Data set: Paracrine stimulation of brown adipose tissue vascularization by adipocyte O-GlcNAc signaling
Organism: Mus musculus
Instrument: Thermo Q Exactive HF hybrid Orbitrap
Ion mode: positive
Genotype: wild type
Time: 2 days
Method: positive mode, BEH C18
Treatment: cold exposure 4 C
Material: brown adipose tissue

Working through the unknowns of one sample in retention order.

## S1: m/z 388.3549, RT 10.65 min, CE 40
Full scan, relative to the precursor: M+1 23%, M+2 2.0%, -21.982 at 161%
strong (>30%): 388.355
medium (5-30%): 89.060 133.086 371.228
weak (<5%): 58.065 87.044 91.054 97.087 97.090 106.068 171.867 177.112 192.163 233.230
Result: Ion formula C24H47NNaO+; adduct and structure open. This ion alone may not settle the call.

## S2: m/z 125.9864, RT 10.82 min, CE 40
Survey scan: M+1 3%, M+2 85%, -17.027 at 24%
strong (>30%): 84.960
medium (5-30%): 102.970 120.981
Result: Probably not a sample metabolite as such: calcium adduct ion, CaC3H4NO2+. Confidence 0.65.

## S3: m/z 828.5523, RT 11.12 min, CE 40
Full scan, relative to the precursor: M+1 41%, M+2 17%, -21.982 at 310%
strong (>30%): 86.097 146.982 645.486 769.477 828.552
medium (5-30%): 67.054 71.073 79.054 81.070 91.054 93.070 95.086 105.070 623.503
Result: Likely formula C46H80NO8P ([M+Na]+, ion C46H80NNaO8P+). Likely class: Glycerophospholipids. Confidence 0.80.
Peak formulas, by exact mass: 67.054: C5H7+; 79.054: C6H7+; 81.070: C6H9+; 86.097: C5H12N+; 91.054: C7H7+; 93.070: C7H9+; 95.086: C7H11+; 105.070: C8H9+; 146.982: C2H5NaO4P+; 769.477: C43H71NaO8P+ (loss of C3H9N); 828.552: C46H80NNaO8P+ (precursor)

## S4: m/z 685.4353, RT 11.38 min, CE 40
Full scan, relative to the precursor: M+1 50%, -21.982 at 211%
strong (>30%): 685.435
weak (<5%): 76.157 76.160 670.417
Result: Ion formula C42H63NaO4P+; adduct and structure open. This ion alone may not settle the call.

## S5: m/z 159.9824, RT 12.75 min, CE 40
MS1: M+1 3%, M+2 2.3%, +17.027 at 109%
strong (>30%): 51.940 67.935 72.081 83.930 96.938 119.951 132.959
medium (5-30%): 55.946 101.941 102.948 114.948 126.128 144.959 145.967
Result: Likely inorganic or metal-containing ion. Confidence 0.80.

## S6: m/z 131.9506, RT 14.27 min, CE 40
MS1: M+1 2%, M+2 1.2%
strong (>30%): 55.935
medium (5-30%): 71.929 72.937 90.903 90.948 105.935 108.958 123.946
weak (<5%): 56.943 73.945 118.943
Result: Likely inorganic or metal-containing ion. Confidence 0.80.

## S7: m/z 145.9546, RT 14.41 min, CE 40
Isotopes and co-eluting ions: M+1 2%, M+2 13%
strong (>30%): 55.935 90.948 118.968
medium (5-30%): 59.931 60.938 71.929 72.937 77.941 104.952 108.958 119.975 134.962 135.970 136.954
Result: Likely inorganic or metal-containing ion. Confidence 0.80.

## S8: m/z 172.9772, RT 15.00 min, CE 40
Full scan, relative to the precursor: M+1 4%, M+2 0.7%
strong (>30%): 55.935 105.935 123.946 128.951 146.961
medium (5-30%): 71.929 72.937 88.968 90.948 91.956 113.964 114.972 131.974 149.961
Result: Likely inorganic or metal-containing ion. Confidence 0.80.
